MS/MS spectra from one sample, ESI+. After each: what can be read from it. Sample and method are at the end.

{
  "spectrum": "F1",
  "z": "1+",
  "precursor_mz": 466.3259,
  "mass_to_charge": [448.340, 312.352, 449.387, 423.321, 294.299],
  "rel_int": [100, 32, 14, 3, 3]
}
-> The ion is C23H49NO6P+. A better scan would help confirm this. Much of the strong signal is not assigned to this ion. It comes off at 26.2 min.

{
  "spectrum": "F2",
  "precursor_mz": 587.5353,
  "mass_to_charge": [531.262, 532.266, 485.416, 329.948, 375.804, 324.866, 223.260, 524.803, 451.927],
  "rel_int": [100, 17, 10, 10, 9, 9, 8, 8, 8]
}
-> Tentative composition C39H71O3+. Another ion of the same compound would help confirm this. It comes off at 25.6 min.

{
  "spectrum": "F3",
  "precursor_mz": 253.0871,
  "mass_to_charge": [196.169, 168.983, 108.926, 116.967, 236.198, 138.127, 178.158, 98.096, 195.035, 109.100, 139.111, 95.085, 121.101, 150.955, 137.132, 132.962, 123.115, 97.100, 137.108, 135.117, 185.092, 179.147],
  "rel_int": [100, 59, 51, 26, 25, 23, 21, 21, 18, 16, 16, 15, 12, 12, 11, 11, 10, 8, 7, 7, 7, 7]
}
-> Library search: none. No formula scored well. Fragments with one fitting formula: 139.111 C9H15O+, 135.117 C10H15+, 109.100 C8H13+, 95.085 C7H11+. It comes off at 26.3 min.

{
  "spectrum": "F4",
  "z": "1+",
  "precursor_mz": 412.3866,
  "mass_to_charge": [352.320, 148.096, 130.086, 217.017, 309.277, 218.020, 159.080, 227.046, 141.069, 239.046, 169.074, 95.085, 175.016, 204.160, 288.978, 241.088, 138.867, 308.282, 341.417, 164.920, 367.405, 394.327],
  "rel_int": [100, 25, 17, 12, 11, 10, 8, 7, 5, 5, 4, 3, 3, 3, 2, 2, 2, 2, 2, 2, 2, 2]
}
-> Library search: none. Formula candidates: C24H50N3O2+ (score 0.36, explains 47%). Fragments with one fitting formula: 148.096 C6H14NO3+, 130.086 C6H12NO2+. It comes off at 24.2 min.

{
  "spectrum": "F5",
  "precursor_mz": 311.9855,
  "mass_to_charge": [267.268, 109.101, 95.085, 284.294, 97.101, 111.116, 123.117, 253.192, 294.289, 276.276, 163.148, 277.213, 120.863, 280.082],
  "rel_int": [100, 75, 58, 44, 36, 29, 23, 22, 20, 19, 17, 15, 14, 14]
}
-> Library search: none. No formula scored well. Fragments with one fitting formula: 111.116 C8H15+, 109.101 C8H13+, 97.101 C7H13+, 95.085 C7H11+. It comes off at 24.9 min.

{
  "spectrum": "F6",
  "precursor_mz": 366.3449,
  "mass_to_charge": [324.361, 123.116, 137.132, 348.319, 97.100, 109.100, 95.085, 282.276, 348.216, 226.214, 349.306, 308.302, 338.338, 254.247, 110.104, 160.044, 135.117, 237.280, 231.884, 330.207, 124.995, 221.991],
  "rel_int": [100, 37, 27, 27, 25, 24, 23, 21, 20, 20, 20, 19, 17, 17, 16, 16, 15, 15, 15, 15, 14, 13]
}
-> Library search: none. No formula scored well. Fragments with one fitting formula: 137.132 C10H17+, 135.117 C10H15+, 123.116 C9H15+, 109.100 C8H13+, 97.100 C7H13+, 95.085 C7H11+. It comes off at 26.3 min.

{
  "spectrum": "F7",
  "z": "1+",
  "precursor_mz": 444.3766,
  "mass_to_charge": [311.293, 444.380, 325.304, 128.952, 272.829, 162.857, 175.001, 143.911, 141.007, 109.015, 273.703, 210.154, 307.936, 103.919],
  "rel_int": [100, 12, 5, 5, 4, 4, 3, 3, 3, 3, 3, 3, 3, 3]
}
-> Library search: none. Formula candidates: C24H50N3O4+ (score 0.15, explains 36%). It comes off at 26.4 min.

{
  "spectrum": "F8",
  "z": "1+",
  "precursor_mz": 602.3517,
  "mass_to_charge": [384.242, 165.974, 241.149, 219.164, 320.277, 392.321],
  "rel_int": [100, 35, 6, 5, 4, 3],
  "ann": ["C26H30N3+", "C4HNNaO5+", "", "", "", ""]
}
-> Likely Cn1c(=O)n(Cc2cc(C(C)(C)C)c(O)c(C(C)(C)C)c2)c(=O)n(Cc2cc(C(C)(C)C)c(O)c(C(C)(C)C)c2)c1=O (C34H49N3O5, [M+Na]+). Likely class: Benzene and substituted derivatives. A better scan would help confirm this. (p = 0.73). It comes off at 25.8 min.
Ranked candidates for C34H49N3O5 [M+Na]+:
0.73 Cn1c(=O)n(Cc2cc(C(C)(C)C)c(O)c(C(C)(C)C)c2)c(=O)n(Cc2cc(C(C)(C)C)c(O)c(C(C)(C)C)c2)c1=O
0.27 something else

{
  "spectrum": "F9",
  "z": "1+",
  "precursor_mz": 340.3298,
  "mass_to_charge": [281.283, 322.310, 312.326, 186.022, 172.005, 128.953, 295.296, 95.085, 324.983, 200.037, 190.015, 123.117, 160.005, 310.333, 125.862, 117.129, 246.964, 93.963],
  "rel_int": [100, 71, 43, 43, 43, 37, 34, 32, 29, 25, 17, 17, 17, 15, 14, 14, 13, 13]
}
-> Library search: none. No formula scored well. Fragments with one fitting formula: 123.117 C9H15+, 95.085 C7H11+. It comes off at 25.7 min.

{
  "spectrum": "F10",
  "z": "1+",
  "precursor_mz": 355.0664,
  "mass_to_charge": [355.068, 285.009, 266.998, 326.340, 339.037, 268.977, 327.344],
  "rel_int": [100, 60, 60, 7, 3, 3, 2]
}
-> Reads as siloxane background ion. (p = 0.95). It comes off at 25.5 min.

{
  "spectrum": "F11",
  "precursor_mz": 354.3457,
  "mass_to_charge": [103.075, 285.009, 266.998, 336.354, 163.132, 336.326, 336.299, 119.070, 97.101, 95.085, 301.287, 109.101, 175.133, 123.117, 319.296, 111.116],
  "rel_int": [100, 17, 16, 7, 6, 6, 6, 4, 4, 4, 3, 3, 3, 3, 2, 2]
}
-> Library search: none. No formula scored well. Fragments with one fitting formula: 103.075 C5H11O2+. It comes off at 27.4 min.

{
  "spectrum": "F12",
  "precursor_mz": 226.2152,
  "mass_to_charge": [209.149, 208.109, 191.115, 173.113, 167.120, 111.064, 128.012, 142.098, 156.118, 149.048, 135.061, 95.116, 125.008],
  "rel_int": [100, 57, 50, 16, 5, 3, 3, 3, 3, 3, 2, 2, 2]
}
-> The ion is C14H28NO+. A better scan would help confirm this. Much of the strong signal is not assigned to this ion. It comes off at 27.9 min.

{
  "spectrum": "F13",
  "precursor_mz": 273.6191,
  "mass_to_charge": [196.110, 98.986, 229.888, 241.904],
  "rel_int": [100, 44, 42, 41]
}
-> Reads as inorganic or metal-containing ion. (p = 0.65). It comes off at 25.1 min.

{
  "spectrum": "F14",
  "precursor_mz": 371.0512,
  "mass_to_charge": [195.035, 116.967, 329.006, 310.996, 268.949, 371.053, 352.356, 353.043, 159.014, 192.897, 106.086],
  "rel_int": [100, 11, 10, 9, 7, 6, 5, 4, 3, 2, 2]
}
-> Reads as metal adduct ion. (p = 0.78). It comes off at 24.3 min.

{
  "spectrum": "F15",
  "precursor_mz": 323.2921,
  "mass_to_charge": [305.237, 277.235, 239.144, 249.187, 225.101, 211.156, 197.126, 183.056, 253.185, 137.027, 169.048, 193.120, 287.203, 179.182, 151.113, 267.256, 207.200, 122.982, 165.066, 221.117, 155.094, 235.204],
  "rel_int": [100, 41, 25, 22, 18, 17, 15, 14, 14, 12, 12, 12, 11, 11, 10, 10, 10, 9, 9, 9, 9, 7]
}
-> Tentative composition C21H39O2+. A better scan would help confirm this. Much of the strong signal is not assigned to this ion. It comes off at 27.9 min.

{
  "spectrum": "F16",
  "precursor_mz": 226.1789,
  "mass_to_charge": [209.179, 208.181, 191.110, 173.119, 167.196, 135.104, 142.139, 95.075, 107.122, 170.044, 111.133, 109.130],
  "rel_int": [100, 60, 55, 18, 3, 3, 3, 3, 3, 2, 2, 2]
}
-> Tentative composition C13H24NO2+. A better scan would help confirm this. It comes off at 26.8 min.

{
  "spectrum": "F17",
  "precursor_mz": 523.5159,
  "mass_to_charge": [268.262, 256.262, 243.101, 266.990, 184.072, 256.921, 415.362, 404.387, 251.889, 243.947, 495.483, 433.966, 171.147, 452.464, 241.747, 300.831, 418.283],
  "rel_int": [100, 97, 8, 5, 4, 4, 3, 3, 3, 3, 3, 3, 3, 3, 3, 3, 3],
  "ann": ["C17H34NO+", "C16H34NO+", "", "", "", "", "", "", "", "", "", "", "", "", "", "", ""]
}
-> [M+H]+ of C33H66N2O2; a weak lead is N-[(hexadecanoylamino)methyl]hexadecanamide, CCCCCCCCCCCCCCCC(=O)NCNC(=O)CCCCCCCCCCCCCCC or something close to it. A better scan would help confirm this. (p = 0.54). It comes off at 23.8 min.
Ranked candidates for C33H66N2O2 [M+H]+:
0.54 N-[(hexadecanoylamino)methyl]hexadecanamide, CCCCCCCCCCCCCCCC(=O)NCNC(=O)CCCCCCCCCCCCCCC
0.46 something else

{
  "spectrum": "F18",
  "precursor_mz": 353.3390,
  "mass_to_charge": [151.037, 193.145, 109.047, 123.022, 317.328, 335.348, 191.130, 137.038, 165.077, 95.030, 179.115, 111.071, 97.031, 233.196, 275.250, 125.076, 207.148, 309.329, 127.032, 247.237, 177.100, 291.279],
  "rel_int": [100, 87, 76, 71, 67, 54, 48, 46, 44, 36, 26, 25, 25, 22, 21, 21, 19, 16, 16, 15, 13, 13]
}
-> The ion is C23H45O2+. A better scan would help confirm this. Much of the strong signal is not assigned to this ion. It comes off at 23.9 min.

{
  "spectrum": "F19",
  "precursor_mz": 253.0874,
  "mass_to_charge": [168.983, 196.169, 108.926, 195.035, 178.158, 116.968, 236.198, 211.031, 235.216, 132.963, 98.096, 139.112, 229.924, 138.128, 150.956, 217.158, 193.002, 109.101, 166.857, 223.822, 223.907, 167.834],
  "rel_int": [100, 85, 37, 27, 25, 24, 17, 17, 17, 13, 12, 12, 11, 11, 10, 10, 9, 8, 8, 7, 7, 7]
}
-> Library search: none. No formula scored well. Fragments with one fitting formula: 139.112 C9H15O+, 109.101 C8H13+. It comes off at 27.3 min.

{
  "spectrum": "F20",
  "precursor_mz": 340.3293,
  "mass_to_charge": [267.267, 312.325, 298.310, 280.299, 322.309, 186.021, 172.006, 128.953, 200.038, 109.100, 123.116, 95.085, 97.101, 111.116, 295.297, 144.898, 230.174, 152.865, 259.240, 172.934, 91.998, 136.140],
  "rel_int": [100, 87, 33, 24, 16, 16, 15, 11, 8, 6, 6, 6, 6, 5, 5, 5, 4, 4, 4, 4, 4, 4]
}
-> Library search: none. Formula candidates: C20H42N3O+ (score 0.20, explains 66%). Fragments with one fitting formula: 123.116 C9H15+, 111.116 C8H15+, 109.100 C8H13+, 97.101 C7H13+, 95.085 C7H11+. It comes off at 24.6 min.

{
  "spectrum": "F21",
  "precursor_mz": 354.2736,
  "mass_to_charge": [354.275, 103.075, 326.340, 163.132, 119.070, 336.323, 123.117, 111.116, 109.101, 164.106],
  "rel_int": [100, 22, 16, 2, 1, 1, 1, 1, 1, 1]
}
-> Tentative composition C22H37NNaO+. Another ion of the same compound would help confirm this. It comes off at 26.0 min.

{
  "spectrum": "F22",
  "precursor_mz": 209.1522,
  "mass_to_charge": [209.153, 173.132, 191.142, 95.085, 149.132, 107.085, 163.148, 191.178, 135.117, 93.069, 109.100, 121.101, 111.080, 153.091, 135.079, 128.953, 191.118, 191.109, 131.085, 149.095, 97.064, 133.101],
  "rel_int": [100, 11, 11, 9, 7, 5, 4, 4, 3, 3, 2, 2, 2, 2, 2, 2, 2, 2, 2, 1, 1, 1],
  "ann": ["C13H21O2+ (precursor)", "C13H17+ (2 H2O lost)", "C13H19O+ (H2O lost)", "C7H11+", "C11H17+ (C2H4O2 lost)", "C8H11+", "C12H19+ (CH2O2 lost)", "", "C10H15+ (C3H6O2 lost)", "C7H9+", "C8H13+", "C9H13+ (C4H8O2 lost)", "C7H11O+ (C6H10O lost)", "C9H13O2+ (C4H8 lost)", "", "", "", "", "C10H11+ (C3H10O2 lost)", "C10H13O+ (C3H8O lost)", "C6H9O+", "C10H13+ (C3H8O2 lost)"]
}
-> Ion C13H21O2+, likely [M+H]+ of C13H20O2; structure open. (p = 0.72). It comes off at 26.8 min.

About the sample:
Organism: Homo sapiens
MS platform: LTQ Orbitrap Velos
Treatment: MERS-CoV delta35 mutant infection
Material: Calu-3 2B4 cells
Time: 12 hours
Method: lipidomics, positive mode
Project: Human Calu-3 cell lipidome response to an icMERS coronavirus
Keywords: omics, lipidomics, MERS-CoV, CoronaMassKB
